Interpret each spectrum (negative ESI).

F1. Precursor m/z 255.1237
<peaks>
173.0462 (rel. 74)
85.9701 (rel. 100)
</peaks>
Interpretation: Tentative composition C13H19O5-. A better scan would help confirm this. The spectrum may be mixed. It comes off at 26.6 min. CE 30.

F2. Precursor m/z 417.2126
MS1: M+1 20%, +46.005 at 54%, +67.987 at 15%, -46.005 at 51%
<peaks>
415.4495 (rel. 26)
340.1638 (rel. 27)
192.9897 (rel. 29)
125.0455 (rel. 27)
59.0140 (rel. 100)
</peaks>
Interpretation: Ion formula C20H33O9-; adduct and structure open. A better scan would help confirm this. It comes off at 26.6 min. CE 30.

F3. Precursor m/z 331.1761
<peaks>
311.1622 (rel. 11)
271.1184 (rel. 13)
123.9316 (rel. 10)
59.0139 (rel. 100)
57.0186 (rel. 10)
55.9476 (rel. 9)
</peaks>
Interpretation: Tentative composition C16H27O7-. The spectrum may be mixed. It comes off at 26.6 min. CE 30.

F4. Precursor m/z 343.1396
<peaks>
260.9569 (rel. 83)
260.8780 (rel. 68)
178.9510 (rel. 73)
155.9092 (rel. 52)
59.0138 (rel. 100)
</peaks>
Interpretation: Tentative composition C16H23O8-. A better scan would help confirm this. Much of the strong signal is not assigned to this ion. The spectrum may be mixed. It comes off at 26.6 min. CE 30.

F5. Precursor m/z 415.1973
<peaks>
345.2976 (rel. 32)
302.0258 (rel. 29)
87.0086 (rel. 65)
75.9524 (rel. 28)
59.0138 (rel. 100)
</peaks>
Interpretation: Ion formula C20H31O9-; adduct and structure open. A better scan would help confirm this. The spectrum may be mixed. It comes off at 26.6 min. CE 30.

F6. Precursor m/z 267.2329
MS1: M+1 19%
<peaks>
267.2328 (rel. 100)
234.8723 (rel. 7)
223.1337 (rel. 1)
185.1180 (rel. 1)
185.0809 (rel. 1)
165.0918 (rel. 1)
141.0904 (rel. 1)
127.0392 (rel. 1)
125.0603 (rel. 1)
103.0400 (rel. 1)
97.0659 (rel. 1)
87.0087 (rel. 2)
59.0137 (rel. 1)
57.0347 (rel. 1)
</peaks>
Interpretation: Ion formula C17H31O2-; adduct and structure open. A better scan would help confirm this. It comes off at 26.6 min. CE 30.

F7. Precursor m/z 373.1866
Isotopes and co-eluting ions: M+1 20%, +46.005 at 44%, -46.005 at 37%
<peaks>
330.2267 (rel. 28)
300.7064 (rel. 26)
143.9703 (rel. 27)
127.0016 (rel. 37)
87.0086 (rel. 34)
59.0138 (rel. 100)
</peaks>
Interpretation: Ion formula C18H29O8-; adduct and structure open. A better scan would help confirm this. It comes off at 26.6 min. CE 30.

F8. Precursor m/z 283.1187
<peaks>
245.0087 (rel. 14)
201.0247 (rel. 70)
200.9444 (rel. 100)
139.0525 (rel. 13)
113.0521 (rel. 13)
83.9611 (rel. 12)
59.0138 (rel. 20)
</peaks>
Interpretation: Tentative composition C14H19O6-. Another ion of the same compound would help confirm this. The spectrum may be mixed. It comes off at 26.6 min. CE 30.

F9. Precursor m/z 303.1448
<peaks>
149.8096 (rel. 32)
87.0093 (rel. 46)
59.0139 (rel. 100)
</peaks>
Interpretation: Tentative composition C14H23O7-. The spectrum may be mixed. It comes off at 26.6 min. CE 30.

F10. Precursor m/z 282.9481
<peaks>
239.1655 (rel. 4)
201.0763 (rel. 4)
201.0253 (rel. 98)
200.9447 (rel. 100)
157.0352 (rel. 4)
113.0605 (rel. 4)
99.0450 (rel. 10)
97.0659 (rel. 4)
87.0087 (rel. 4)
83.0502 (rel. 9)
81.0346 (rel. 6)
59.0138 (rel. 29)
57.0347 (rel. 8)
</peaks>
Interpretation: Not annotated. The spectrum may be mixed. It comes off at 26.6 min. CE 30.

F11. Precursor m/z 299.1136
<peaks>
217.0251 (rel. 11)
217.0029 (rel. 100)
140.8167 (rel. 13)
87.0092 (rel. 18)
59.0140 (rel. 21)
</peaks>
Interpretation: Tentative composition C14H19O7-. Another ion of the same compound would help confirm this. Much of the strong signal is not assigned to this ion. The spectrum may be mixed. It comes off at 26.6 min. CE 30.

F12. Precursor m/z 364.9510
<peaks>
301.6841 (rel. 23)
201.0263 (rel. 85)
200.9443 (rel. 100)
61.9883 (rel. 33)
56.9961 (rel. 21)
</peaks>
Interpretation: Tentative formulas, best first: C8H7N4O7P2S- (73% of fragment height). The spectrum may be mixed. It comes off at 26.6 min. CE 30.

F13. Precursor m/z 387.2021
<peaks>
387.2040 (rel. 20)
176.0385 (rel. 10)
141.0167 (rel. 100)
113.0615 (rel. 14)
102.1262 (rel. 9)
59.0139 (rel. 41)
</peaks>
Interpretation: Tentative composition C19H31O8-. A better scan would help confirm this. Much of the strong signal is not assigned to this ion. The spectrum may be mixed. It comes off at 26.6 min. CE 30.

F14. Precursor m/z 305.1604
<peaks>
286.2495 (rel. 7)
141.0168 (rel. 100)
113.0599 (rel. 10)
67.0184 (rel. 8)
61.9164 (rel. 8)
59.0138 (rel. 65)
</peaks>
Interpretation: Tentative composition C14H25O7-. Another ion of the same compound would help confirm this. Much of the strong signal is not assigned to this ion. The spectrum may be mixed. It comes off at 26.6 min. CE 30.

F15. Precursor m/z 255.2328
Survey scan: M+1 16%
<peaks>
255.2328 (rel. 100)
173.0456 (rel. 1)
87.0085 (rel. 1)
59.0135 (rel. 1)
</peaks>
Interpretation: Ion formula C16H31O2-; adduct and structure open. A better scan would help confirm this. It comes off at 26.6 min. CE 30.

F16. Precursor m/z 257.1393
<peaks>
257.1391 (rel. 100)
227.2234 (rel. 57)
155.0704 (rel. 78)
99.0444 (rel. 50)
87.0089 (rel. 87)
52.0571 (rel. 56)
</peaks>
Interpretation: Tentative composition C13H21O5-. A better scan would help confirm this. The spectrum may be mixed. It comes off at 26.6 min. CE 30.

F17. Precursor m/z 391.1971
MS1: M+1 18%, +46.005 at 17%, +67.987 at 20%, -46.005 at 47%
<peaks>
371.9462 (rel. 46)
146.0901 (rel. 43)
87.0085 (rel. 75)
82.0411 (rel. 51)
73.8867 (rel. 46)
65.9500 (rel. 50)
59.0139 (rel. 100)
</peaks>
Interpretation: Ion formula C18H31O9-; adduct and structure open. A better scan would help confirm this. It comes off at 26.6 min. CE 30.

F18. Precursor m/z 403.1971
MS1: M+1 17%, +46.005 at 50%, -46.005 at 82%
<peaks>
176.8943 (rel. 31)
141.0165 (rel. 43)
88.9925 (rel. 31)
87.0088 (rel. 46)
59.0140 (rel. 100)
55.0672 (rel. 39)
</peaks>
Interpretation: Tentative composition C19H31O9-. A better scan would help confirm this. It comes off at 26.6 min. CE 30.

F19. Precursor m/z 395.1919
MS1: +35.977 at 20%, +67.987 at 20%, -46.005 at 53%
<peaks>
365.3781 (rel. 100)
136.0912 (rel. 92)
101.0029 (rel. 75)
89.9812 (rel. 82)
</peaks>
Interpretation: Tentative composition C17H31O10-. Another ion of the same compound would help confirm this. Much of the strong signal is not assigned to this ion. It comes off at 26.7 min. CE 30.

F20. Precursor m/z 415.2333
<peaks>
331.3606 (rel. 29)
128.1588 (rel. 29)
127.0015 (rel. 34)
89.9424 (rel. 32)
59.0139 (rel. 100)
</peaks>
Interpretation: Tentative composition C21H35O8-. Much of the strong signal is not assigned to this ion. The spectrum may be mixed. It comes off at 26.7 min. CE 30.

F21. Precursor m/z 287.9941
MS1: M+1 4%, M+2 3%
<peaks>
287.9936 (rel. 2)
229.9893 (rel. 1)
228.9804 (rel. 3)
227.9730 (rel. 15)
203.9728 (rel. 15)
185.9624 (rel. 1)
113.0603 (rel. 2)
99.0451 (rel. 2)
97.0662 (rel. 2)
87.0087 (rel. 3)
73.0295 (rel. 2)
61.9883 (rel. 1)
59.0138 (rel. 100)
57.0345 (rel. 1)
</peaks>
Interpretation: Losses from the precursor: C2H4O2 to 227.9730. Tentative formulas, best first: C8H8N3O5P2- (91% of fragment height); C6H11NO8PS- (94% of fragment height). Top candidate: [M-H]- of C8H9N3O5P2. It comes off at 26.7 min. CE 30.

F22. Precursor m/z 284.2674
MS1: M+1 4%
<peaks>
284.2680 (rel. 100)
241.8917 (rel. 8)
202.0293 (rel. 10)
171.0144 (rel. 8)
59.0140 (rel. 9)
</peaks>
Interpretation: Tentative composition C18H35O2-. What was isolated is the M+1 isotope of that ion. It comes off at 26.7 min. CE 30.

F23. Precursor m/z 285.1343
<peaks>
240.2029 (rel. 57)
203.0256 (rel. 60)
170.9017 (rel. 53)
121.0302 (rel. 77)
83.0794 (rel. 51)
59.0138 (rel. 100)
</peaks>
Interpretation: Ion formula C14H21O6-; adduct and structure open. A better scan would help confirm this. The spectrum may be mixed. It comes off at 26.7 min. CE 30.

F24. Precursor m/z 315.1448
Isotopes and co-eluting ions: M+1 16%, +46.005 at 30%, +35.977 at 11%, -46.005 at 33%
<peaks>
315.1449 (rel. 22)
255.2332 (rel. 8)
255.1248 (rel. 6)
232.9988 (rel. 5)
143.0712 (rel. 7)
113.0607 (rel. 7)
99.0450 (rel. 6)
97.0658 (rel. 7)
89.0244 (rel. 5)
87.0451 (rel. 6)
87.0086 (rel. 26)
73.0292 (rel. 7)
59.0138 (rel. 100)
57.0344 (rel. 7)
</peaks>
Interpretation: Tentative composition C15H23O7-. It comes off at 26.7 min. CE 30.

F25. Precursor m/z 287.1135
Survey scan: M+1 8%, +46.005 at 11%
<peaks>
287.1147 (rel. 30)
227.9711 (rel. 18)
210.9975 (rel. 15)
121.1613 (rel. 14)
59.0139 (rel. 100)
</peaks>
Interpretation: Ion formula C13H19O7-; adduct and structure open. A better scan would help confirm this. It comes off at 26.7 min. CE 30.

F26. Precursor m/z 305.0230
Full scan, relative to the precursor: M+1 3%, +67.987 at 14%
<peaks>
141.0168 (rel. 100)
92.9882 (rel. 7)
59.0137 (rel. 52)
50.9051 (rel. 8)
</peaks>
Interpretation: Likely salt cluster ion: C8H12O8Na3-. A better scan would help confirm this. It comes off at 26.7 min. CE 30.

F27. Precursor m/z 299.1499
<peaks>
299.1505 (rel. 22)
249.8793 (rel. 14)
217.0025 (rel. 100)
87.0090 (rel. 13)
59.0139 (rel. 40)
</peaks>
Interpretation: Tentative composition C15H23O6-. Another ion of the same compound would help confirm this. Much of the strong signal is not assigned to this ion. The spectrum may be mixed. It comes off at 26.7 min. CE 30.

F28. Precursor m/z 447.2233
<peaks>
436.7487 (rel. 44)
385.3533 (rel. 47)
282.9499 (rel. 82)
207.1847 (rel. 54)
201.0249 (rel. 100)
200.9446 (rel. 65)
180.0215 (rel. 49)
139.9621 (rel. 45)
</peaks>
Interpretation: Tentative composition C21H35O10-. A better scan would help confirm this. Much of the strong signal is not assigned to this ion. The spectrum may be mixed. It comes off at 26.7 min. CE 30.

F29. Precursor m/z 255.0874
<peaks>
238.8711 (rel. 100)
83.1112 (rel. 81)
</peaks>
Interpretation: Tentative composition C12H15O6-. A better scan would help confirm this. The spectrum may be mixed. It comes off at 26.7 min. CE 30.

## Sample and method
Instrument: Thermo Orbitrap ID-X Tribrid
Study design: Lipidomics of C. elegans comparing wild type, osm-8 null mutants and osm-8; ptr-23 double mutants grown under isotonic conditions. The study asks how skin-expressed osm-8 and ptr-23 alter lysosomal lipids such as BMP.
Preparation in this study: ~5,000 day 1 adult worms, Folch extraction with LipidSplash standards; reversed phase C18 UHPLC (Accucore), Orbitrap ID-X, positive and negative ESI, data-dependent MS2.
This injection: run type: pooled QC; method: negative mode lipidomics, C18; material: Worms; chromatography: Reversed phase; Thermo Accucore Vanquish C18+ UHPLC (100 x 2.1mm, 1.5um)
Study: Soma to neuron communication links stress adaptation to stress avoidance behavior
